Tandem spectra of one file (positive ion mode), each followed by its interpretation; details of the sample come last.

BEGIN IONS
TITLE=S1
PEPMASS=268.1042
119.0367 3
136.0616 100 C5H6N5+ protonated adenine
137.0464 16 C5H5N4O+
268.1036 74 C10H14N5O4+ (precursor)
END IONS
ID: [M+H]+ of C10H13N5O4, probably Adenosine, Nc1ncnc2c1ncn2C1OC(CO)C(O)C1O. Class: Purine nucleosides. (p = 0.84). Retention time: 19 s.
Structure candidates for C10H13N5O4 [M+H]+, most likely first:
84% Adenosine, Nc1ncnc2c1ncn2C1OC(CO)C(O)C1O
16% not listed

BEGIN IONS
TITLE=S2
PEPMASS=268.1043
119.0338 2
136.0618 100 C5H6N5+ protonated adenine
137.0464 18 C5H5N4O+
268.1035 67 C10H14N5O4+ (precursor)
END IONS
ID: [M+H]+ of C10H13N5O4, probably Adenosine, Nc1ncnc2c1ncn2C1OC(CO)C(O)C1O. Class: Purine nucleosides. (p = 0.84). Retention time: 20 s.
Structure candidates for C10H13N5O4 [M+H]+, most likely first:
84% Adenosine, Nc1ncnc2c1ncn2C1OC(CO)C(O)C1O
16% not listed

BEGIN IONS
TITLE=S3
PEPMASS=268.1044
119.0354 6 C5H3N4+
136.0615 100 C5H6N5+ protonated adenine
137.0452 24 C5H5N4O+
268.1041 57 C10H14N5O4+ (precursor)
END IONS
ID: [M+H]+ of C10H13N5O4, probably Adenosine, Nc1ncnc2c1ncn2C1OC(CO)C(O)C1O. Class: Purine nucleosides. (p = 0.84). Retention time: 21 s.
Structure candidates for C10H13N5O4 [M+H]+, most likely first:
84% Adenosine, Nc1ncnc2c1ncn2C1OC(CO)C(O)C1O
16% not listed

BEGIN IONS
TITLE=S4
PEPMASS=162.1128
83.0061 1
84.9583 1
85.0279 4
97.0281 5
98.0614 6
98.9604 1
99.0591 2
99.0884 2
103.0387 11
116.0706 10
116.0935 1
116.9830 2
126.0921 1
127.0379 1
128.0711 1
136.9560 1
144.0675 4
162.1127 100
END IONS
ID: The ion is C7H16NO3+. Retention time: 24 s.

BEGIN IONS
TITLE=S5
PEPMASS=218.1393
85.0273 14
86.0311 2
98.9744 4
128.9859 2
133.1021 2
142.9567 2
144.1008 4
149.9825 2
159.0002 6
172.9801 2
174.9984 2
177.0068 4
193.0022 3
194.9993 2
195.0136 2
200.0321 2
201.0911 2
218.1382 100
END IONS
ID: Best ion formula, uncertain: C10H20NO4+. Retention time: 25 s.

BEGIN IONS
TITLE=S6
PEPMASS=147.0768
76.0207 5
84.0441 94 C4H6NO+
84.0814 17
85.0081 4
85.0791 7
86.0598 16 C4H8NO+
87.0429 7
101.0698 20
102.0549 16 C4H8NO2+
119.0500 7
120.0497 5
129.0580 15
130.0193 8
130.0492 100 C5H8NO3+
130.0858 62
131.0168 10
131.0536 17
147.0766 68 C5H11N2O3+ (precursor)
END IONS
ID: Best ion formula, uncertain: C5H11N2O3+. This ion alone may not settle the call. (p = 0.62). Retention time: 25 s.

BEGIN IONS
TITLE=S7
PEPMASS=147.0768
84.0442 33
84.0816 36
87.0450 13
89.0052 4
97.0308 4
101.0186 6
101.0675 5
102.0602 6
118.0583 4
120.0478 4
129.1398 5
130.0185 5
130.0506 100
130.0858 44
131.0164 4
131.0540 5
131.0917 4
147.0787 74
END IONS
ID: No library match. No confident formula. Precursor loses NH3 to 130.0506. Low-mass fragments fit 130.0506 C5H8NO3+, 84.0816 C5H10N+, 84.0442 C4H6NO+. Possible markers: 84.0816 (lysine or pipecolate immonium), 84.0442 (glutamate or glutamine fragment). Retention time: 26 s.

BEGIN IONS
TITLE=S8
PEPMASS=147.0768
84.0442 17 C4H6NO+
84.0799 14
85.0297 3
87.0427 6
101.0220 3
101.1072 3
102.0379 5
102.0540 13
118.9346 4
119.0504 6
128.0442 4
129.0186 4
129.1006 3
130.0094 5
130.0491 85 C5H8NO3+
130.0868 33
131.0749 4
147.0768 100 C5H11N2O3+ (precursor)
END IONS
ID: Best ion formula, uncertain: C5H11N2O3+. This ion alone may not settle the call. (p = 0.69). Retention time: 27 s.

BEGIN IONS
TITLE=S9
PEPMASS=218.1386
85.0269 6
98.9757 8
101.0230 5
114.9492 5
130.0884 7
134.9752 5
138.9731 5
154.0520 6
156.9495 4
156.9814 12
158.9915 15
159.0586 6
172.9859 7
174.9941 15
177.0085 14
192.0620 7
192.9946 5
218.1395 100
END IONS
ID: The ion is C10H20NO4+. This scan alone may not settle the call. Retention time: 27 s.

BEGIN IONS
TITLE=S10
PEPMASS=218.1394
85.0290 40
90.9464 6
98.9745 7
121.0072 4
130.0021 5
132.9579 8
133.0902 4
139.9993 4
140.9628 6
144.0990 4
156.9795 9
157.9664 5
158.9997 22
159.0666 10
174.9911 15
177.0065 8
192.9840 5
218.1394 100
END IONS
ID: The ion is C10H20NO4+. Retention time: 28 s.

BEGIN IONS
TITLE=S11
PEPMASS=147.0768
84.0443 36 C4H6NO+
84.0808 15
85.0788 5
98.0312 5
101.0242 4
101.0686 10
102.0568 11
102.0989 7
111.0544 4 C5H7N2O+
118.9370 3
119.0488 4
126.0890 3
129.0584 5
130.0498 100 C5H8NO3+
130.0866 55
147.0768 70 C5H11N2O3+ (precursor)
END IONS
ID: Best ion formula, uncertain: C5H11N2O3+. This ion alone may not settle the call. (p = 0.69). Retention time: 28 s.

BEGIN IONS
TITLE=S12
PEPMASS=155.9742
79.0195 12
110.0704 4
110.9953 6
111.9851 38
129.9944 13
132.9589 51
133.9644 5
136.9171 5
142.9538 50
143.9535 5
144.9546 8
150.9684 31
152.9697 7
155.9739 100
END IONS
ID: Reads as inorganic or metal-containing ion. (p = 0.80). Retention time: 39 s.

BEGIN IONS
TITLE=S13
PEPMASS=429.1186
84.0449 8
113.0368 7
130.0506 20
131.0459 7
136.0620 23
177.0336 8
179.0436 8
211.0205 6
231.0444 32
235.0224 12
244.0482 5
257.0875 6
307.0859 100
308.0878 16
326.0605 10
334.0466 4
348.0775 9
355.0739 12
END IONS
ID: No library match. No confident formula. Low-mass fragments fit 130.0506 C5H8NO3+, 84.0449 C4H6NO+. Retention time: 39 s.

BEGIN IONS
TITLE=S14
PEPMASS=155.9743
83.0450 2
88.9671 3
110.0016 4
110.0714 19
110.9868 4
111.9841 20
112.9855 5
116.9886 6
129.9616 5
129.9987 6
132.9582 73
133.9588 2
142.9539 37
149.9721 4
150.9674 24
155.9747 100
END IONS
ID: Reads as inorganic or metal-containing ion. (p = 0.80). Retention time: 40 s.

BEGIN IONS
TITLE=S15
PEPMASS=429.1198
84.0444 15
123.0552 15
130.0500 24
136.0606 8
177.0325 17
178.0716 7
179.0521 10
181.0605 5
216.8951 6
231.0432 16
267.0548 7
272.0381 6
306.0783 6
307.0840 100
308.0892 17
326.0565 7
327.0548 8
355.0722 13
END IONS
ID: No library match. Candidate ion formulas, none certain: C15H21N6O7S+ (score 0.20, explains 93%). Low-mass fragments fit 130.0500 C5H8NO3+, 123.0552 C6H7N2O+, 84.0444 C4H6NO+. Retention time: 40 s.

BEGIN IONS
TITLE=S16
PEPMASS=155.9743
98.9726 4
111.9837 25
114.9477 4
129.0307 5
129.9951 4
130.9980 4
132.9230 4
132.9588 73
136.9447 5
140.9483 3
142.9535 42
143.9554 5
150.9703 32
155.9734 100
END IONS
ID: Reads as inorganic or metal-containing ion. (p = 0.80). Retention time: 41 s.

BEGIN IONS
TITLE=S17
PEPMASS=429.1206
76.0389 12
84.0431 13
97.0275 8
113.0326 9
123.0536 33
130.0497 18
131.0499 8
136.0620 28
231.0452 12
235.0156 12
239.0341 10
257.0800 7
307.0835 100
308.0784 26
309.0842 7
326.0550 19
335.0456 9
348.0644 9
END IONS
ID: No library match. No confident formula. Low-mass fragments fit 130.0497 C5H8NO3+, 76.0389 C2H6NO2+. Retention time: 41 s.

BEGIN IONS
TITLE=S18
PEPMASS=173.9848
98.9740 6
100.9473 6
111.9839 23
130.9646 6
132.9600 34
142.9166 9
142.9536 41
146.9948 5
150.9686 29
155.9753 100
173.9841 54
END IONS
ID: Reads as inorganic or metal-containing ion. (p = 0.80). Retention time: 44 s.

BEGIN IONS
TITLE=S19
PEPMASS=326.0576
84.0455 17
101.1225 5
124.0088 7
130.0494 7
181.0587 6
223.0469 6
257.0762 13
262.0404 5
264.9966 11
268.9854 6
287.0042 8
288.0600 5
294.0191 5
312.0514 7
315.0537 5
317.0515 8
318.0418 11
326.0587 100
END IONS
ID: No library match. No confident formula. Precursor loses CH2O2 + H2O to 262.0404. Low-mass fragments fit 130.0494 C5H8NO3+. Retention time: 45 s.

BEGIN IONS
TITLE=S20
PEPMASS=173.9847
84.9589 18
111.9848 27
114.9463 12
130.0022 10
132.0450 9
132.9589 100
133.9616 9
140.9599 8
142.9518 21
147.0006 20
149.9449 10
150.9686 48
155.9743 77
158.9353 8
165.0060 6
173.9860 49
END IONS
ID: Reads as inorganic or metal-containing ion. (p = 0.80). Retention time: 47 s.

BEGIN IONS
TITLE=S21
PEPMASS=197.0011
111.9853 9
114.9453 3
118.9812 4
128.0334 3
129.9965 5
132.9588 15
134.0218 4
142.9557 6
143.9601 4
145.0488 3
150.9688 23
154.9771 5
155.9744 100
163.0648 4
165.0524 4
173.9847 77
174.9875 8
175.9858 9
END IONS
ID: Reads as inorganic or metal-containing ion. (p = 0.80). Retention time: 47 s.

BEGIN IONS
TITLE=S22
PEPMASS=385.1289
88.0203 5
130.0487 9
134.0268 77 C4H8NO2S+
136.0625 100 C5H6N5+ protonated adenine
137.0676 8
155.0831 6
232.0668 7
250.0751 29
250.9874 7
252.0755 7
265.0310 5 C8H5N6O5+
307.0818 6 C8H15N6O5S+
334.0446 6
346.1044 6
370.1059 7
379.0312 6
379.1099 14
385.1286 61 C14H21N6O5S+ (precursor)
END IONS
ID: [M+H]+ of C14H20N6O5S, probably S-adenosylhomocysteine, Nc1ncnc2c1ncn2C1OC(CSCCC(N)C(=O)O)C(O)C1O. Class: 5'-deoxyribonucleosides. (p = 0.82). Retention time: 48 s.
Structure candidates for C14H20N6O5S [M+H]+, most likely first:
82% S-adenosylhomocysteine, Nc1ncnc2c1ncn2C1OC(CSCCC(N)C(=O)O)C(O)C1O
3% Nc1ncnc2c1ncn2C1OC(C(O)SCCC(N)C(=O)O)CC1O
15% not listed

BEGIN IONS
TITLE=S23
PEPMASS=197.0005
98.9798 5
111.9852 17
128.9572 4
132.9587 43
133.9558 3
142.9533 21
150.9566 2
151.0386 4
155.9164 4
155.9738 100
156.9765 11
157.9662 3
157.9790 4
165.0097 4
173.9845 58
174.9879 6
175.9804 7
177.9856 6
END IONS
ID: Reads as inorganic or metal-containing ion. (p = 0.80). Retention time: 49 s.

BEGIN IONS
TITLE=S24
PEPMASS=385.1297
88.0186 6
130.0486 7
134.0273 58 C4H8NO2S+
135.0305 14
136.0612 100
137.0651 9
162.0780 6 C7H8N5+
188.0525 6 C11H10NS+
193.0558 6
247.0807 5
250.0724 40 C13H8N5O+
250.9827 9
252.0755 9
346.0972 10
363.4441 6
370.1073 15 C13H18N6O5S+•
379.1005 22
385.1285 53 C14H21N6O5S+ (precursor)
END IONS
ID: [M+H]+ of C14H20N6O5S, probably S-adenosylhomocysteine, Nc1ncnc2c1ncn2C1OC(CSCCC(N)C(=O)O)C(O)C1O. Class: 5'-deoxyribonucleosides. (p = 0.80). Retention time: 49 s.
Structure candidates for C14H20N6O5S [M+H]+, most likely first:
80% S-adenosylhomocysteine, Nc1ncnc2c1ncn2C1OC(CSCCC(N)C(=O)O)C(O)C1O
5% Nc1ncnc2c1N=NC2C1OC(CSCCC(N)C(=O)O)C(O)C1O
15% not listed

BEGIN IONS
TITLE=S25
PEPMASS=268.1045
119.0374 3
136.0617 100 C5H6N5+ protonated adenine
137.0453 35 C5H5N4O+
268.1034 55 C10H14N5O4+ (precursor)
END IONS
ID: [M+H]+ of C10H13N5O4, probably Adenosine, Nc1ncnc2c1ncn2C1OC(CO)C(O)C1O. Class: Purine nucleosides. (p = 0.84). Retention time: 50 s.
Structure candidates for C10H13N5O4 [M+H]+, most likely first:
84% Adenosine, Nc1ncnc2c1ncn2C1OC(CO)C(O)C1O
16% not listed

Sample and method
Organism or sample type: Mus musculus
Instrument: Bruker impact HD (Q-TOF)
Study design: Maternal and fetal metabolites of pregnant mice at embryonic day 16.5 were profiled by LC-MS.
Sample metadata: time: embryonic day 16.5
Title: Maternal and fetal metabolites GF/SPF E16.5 (mouse)
Keywords: Fetomaternal, Germ-Free, Pregnancy, Microbiome
Accession: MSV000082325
